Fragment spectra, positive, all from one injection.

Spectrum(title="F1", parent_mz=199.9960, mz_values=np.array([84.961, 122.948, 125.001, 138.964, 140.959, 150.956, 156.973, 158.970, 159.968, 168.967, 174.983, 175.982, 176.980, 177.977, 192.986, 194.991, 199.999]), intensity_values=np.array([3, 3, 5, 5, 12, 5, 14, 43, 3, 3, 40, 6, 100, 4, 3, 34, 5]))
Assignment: Reads as inorganic or metal-containing ion. (p = 0.80). Eluted at 2.8 min.

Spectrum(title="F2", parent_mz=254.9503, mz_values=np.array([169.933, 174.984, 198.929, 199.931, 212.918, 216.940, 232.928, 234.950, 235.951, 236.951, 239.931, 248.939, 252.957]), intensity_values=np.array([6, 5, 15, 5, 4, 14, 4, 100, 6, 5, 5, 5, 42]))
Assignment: Reads as inorganic or metal-containing ion. (p = 0.80). Eluted at 2.8 min.

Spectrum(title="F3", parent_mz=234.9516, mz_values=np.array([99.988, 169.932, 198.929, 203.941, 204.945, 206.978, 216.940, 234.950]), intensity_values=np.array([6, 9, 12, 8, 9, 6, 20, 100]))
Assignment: Reads as inorganic or metal-containing ion. (p = 0.80). Eluted at 2.9 min.

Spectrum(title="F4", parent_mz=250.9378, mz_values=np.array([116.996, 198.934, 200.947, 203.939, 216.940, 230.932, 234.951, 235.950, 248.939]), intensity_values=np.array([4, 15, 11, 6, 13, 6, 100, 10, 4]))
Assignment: Reads as inorganic or metal-containing ion. (p = 0.80). Eluted at 2.9 min.

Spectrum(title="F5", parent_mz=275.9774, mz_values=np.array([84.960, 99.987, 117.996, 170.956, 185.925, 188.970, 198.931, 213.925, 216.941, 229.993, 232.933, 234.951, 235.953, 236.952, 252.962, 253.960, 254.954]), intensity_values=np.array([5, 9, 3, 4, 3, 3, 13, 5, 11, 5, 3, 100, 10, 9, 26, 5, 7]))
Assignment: Reads as inorganic or metal-containing ion. (p = 0.80). Eluted at 3.0 min.

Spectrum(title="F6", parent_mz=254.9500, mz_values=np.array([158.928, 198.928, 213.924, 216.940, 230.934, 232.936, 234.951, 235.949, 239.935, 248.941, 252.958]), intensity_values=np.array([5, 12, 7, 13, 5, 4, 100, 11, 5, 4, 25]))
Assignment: Reads as inorganic or metal-containing ion. (p = 0.80). Eluted at 3.1 min.

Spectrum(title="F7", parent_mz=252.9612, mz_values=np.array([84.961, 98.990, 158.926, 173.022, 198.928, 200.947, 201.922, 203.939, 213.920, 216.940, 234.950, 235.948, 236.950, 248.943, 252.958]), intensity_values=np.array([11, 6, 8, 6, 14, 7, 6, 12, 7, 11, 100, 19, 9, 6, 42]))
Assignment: Reads as inorganic or metal-containing ion. (p = 0.80). Eluted at 3.2 min.

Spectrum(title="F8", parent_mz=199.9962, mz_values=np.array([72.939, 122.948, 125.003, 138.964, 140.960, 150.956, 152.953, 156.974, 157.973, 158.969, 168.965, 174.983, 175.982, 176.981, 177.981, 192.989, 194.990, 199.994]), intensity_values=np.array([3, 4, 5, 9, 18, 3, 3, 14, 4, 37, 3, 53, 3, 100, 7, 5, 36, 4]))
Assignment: Reads as inorganic or metal-containing ion. (p = 0.80). Eluted at 3.4 min.

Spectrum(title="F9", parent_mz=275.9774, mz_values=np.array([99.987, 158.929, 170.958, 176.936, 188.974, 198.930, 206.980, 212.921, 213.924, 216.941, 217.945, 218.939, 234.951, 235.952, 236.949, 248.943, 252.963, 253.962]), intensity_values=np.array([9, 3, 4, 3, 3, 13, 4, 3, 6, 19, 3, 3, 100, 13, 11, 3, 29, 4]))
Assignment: Reads as inorganic or metal-containing ion. (p = 0.80). Eluted at 3.6 min.

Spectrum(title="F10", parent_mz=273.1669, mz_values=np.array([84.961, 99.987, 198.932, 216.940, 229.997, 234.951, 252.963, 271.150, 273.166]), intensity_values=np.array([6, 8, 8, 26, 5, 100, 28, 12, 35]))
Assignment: Reads as inorganic or metal-containing ion. (p = 0.80). Eluted at 3.6 min.

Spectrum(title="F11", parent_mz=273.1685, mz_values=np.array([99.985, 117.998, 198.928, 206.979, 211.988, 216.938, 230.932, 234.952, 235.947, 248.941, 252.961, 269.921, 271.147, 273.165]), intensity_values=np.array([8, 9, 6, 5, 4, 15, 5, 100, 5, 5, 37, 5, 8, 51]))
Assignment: Reads as inorganic or metal-containing ion. (p = 0.80). Eluted at 3.6 min.

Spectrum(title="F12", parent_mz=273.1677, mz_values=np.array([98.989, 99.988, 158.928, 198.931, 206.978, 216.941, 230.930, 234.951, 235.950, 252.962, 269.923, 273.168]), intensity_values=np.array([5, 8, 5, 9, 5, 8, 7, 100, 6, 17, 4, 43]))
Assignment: Reads as inorganic or metal-containing ion. (p = 0.80). Eluted at 3.7 min.

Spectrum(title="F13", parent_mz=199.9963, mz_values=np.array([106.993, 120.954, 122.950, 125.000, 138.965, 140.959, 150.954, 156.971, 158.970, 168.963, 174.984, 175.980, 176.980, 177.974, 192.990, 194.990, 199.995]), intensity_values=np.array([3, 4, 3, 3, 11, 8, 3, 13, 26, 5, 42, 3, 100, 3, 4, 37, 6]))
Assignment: Reads as inorganic or metal-containing ion. (p = 0.80). Eluted at 3.9 min.

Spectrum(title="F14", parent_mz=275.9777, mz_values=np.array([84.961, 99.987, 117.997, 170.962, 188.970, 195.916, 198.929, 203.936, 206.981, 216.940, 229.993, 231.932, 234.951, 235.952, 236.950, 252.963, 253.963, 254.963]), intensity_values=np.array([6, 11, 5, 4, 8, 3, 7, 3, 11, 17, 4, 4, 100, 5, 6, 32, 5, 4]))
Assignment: Reads as inorganic or metal-containing ion. (p = 0.80). Eluted at 4.1 min.

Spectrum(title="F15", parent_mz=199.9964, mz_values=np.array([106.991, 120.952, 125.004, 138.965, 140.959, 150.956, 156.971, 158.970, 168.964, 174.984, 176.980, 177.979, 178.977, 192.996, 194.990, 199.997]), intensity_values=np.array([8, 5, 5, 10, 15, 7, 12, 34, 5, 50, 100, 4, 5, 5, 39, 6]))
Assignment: Reads as inorganic or metal-containing ion. (p = 0.80). Eluted at 4.4 min.

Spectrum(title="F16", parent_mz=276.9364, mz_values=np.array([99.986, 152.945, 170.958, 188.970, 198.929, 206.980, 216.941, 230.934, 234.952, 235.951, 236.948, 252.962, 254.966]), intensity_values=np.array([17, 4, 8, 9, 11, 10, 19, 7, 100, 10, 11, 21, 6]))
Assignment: Reads as inorganic or metal-containing ion. (p = 0.80). Eluted at 4.7 min.

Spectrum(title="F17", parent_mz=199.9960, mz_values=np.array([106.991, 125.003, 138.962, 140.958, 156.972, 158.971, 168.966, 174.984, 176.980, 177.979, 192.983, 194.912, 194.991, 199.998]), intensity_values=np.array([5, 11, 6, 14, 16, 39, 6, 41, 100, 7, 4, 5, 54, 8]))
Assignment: Reads as inorganic or metal-containing ion. (p = 0.80). Eluted at 4.8 min.

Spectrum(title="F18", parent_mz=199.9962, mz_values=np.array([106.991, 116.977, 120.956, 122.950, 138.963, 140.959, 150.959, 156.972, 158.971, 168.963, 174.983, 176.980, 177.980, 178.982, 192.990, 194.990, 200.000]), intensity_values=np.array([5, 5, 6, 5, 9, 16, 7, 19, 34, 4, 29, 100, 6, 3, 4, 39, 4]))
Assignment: Reads as inorganic or metal-containing ion. (p = 0.80). Eluted at 4.9 min.

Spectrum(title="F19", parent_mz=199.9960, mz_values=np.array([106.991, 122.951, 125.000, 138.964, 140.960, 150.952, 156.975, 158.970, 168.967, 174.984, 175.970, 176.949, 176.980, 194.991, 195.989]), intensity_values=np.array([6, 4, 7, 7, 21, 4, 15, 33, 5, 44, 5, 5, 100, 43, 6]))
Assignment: Reads as inorganic or metal-containing ion. (p = 0.80). Eluted at 5.0 min.

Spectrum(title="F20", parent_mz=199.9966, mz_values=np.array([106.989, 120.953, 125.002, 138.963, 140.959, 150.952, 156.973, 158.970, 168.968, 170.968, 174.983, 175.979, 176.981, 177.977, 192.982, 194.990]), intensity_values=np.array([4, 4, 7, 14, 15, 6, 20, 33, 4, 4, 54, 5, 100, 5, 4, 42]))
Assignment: Reads as inorganic or metal-containing ion. (p = 0.80). Eluted at 5.0 min.

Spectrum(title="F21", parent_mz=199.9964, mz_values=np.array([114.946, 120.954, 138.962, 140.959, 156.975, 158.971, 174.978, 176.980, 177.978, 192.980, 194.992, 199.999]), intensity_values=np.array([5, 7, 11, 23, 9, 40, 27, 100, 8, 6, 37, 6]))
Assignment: Reads as inorganic or metal-containing ion. (p = 0.80). Eluted at 5.5 min.

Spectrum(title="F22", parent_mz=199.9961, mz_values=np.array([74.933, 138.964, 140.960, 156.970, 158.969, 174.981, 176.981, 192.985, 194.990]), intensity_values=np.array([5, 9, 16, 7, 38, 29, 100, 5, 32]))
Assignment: Reads as inorganic or metal-containing ion. (p = 0.80). Eluted at 6.1 min.

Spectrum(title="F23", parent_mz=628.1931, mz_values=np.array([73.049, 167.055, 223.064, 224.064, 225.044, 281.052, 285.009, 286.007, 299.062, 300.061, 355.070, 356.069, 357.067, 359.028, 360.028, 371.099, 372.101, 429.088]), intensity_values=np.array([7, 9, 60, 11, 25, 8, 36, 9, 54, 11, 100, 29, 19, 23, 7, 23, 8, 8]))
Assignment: Reads as siloxane background ion. (p = 0.95). Eluted at 9.2 min.

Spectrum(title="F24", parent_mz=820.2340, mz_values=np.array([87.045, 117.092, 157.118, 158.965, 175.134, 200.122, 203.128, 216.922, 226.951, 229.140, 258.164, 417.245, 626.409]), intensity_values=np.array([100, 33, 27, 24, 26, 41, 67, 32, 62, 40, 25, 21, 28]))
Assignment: Formula: undetermined. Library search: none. Eluted at 10.9 min.

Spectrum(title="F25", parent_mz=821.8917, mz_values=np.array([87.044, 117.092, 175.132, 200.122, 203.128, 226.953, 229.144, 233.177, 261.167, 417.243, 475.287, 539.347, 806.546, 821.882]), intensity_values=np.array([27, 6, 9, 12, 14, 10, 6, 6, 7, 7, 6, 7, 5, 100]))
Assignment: Formula: undetermined. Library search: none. Eluted at 11.1 min.

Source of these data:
Mass spectrometer: maXis
Study design: Untargeted LC-MS/MS metabolomics of mouse samples from a study of type I and type II natural killer T cells in non-alcoholic steatohepatitis.
Sample metadata: method: C18 reversed-phase UHPLC, positive mode, maXis Impact; run type: blank
Study: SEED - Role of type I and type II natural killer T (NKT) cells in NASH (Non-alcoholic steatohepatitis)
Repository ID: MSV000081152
